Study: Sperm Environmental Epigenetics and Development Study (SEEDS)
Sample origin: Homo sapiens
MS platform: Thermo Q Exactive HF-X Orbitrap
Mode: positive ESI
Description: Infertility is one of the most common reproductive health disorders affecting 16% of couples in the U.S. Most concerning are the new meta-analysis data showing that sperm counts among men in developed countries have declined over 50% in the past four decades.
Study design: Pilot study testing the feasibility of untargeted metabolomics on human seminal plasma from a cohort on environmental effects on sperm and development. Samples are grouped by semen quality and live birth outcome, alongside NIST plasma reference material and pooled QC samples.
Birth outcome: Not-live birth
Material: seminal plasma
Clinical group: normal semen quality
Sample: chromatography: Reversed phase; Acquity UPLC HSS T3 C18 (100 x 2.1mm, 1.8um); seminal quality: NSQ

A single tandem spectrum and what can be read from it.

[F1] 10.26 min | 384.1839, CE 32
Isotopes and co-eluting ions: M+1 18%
(57.0337, 4) C3H5O+;
(86.0067, 5) C3H4NS+;
(105.0697, 4) C8H9+;
(116.0707, 13) C5H10NO2+;
(121.1011, 3) C9H13+;
(131.0860, 9) C10H11+;
(132.0114, 40) C4H6NO2S+;
(146.0283, 4);
(192.0330, 7) C6H10NO4S+ loss of C13H20O;
(278.1566, 7) C16H24NOS+ loss of C3H6O4;
(320.1664, 4);
(324.1626, 43) C17H26NO3S+ loss of C2H4O2;
(338.1778, 20) C18H28NO3S+ loss of CH2O2;
(384.1848, 100) precursor
Interpretation: Best ion formula, uncertain: C19H30NO5S+. Confidence 0.51.
